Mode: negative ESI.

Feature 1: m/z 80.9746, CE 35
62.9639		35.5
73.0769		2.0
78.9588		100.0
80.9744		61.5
Ion formula H2O3P-; adduct and structure open. Possibly formed in the source. Eluted at 1.9 min.

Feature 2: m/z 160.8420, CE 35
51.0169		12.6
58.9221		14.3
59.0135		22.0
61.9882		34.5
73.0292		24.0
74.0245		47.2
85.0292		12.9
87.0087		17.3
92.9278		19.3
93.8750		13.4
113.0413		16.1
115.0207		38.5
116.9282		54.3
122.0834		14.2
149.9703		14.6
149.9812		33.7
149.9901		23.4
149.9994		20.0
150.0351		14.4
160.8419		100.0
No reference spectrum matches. No formula scored well. Eluted at 1.8 min.

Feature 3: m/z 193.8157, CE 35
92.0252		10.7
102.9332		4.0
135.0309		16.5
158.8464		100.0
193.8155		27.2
Reads as inorganic or metal-containing ion. This scan alone may not settle the call. Estimated probability 0.78. Eluted at 1.8 min.

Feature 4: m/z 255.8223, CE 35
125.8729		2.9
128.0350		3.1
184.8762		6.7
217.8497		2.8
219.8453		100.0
Reads as inorganic or metal-containing ion. This scan alone may not settle the call. Estimated probability 0.78. Eluted at 1.8 min.

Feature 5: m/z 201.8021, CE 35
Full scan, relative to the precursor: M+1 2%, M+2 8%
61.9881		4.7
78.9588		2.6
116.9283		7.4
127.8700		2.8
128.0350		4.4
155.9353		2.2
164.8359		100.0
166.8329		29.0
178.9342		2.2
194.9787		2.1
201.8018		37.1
Reads as inorganic or metal-containing ion. Estimated probability 0.80. Eluted at 1.9 min.

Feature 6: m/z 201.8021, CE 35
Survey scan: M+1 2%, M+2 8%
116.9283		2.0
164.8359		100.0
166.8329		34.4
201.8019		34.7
Reads as inorganic or metal-containing ion. Estimated probability 0.80. Eluted at 1.8 min.

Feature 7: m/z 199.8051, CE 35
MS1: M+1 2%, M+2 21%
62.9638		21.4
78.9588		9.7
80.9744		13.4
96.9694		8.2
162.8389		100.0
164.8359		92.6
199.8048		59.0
Reads as inorganic or metal-containing ion. Estimated probability 0.80. Eluted at 1.9 min.

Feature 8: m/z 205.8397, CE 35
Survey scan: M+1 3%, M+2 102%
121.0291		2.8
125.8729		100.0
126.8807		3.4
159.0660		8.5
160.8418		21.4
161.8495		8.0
Reads as inorganic or metal-containing ion. Estimated probability 0.80. Eluted at 1.9 min.

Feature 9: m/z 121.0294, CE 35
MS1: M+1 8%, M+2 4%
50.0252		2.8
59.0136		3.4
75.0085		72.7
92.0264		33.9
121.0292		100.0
Best ion formula, uncertain: C7H5O2-. Eluted at 1.8 min.

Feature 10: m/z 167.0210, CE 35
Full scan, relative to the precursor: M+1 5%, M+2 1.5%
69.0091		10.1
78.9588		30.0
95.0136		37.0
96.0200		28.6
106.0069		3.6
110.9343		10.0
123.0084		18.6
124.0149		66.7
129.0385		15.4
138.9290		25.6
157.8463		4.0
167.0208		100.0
Tentatively Uric acid, O=c1[nH]c(=O)c2[nH]c(O)nc2[nH]1 (C5H4N4O3, [M-H]-). Eluted at 1.9 min.

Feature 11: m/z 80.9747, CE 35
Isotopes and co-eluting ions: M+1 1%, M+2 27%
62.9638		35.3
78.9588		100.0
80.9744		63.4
Ion formula H2O3P-; adduct and structure open. Possibly formed in the source. Eluted at 1.8 min.

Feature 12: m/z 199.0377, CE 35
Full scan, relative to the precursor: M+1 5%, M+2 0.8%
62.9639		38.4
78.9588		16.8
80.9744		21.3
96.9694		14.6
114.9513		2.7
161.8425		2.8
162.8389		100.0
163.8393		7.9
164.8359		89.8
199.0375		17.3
Likely formula C5H13O6P ([M-H]-, ion C5H12O6P-). Some main peaks are unassigned, so the spectrum may be mixed. Eluted at 1.9 min.

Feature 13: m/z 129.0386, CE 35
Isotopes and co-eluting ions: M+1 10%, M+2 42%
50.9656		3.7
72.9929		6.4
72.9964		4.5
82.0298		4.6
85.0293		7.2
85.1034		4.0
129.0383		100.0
Ion formula C5H6NO3-; adduct and structure open. What was isolated is the M+1 isotope of that ion. Estimated probability 0.96. Eluted at 1.9 min.

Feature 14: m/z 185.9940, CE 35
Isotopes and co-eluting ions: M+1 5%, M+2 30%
78.9589		2.5
128.0350		100.0 "C5H6NO3- (ClNa lost)"
185.9932		3.7 "C5H6ClNNaO3- precursor"
Likely formula C5H8ClNO3 ([M+Na-2H]-, ion C5H6ClNNaO3-). Another ion of the same compound would help confirm this. Estimated probability 0.74. Eluted at 1.8 min.

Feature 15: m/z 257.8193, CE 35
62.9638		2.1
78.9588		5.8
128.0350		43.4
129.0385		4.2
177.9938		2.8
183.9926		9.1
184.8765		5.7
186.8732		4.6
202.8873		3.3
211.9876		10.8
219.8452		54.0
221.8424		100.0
Reads as inorganic or metal-containing ion. Estimated probability 0.80. Eluted at 1.8 min.

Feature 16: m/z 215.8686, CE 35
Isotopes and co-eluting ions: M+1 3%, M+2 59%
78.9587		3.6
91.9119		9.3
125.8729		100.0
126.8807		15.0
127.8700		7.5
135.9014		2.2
Reads as inorganic or metal-containing ion. Estimated probability 0.80. Eluted at 1.8 min.

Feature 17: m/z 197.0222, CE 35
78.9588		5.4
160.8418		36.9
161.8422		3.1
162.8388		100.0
Reads as inorganic or metal-containing ion. Estimated probability 0.80. The spectrum may be mixed. Eluted at 1.8 min.

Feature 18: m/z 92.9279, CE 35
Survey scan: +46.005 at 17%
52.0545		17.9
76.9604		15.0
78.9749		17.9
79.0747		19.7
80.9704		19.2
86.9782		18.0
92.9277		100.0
Reads as inorganic or metal-containing ion. Estimated probability 0.65. Eluted at 1.8 min.

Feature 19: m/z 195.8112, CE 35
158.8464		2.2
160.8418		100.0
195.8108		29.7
Reads as inorganic or metal-containing ion. This scan alone may not settle the call. Estimated probability 0.78. Eluted at 1.8 min.

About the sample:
Organism or sample type: Homo sapiens
Acquired on: Thermo Fusion Tribrid Orbitrap
Preparation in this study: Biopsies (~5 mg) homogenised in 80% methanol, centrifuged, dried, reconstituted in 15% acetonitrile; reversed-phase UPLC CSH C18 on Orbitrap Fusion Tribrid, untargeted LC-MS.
Run details: material: colon biopsy; clinical group: ulcerative colitis; treatment: before FMT-AID; chromatography: Reversed phase; ACQUITY UPLC CSH C18 (100 x 1 mm, 1.7 um); factor: Pre-FMT
Dataset: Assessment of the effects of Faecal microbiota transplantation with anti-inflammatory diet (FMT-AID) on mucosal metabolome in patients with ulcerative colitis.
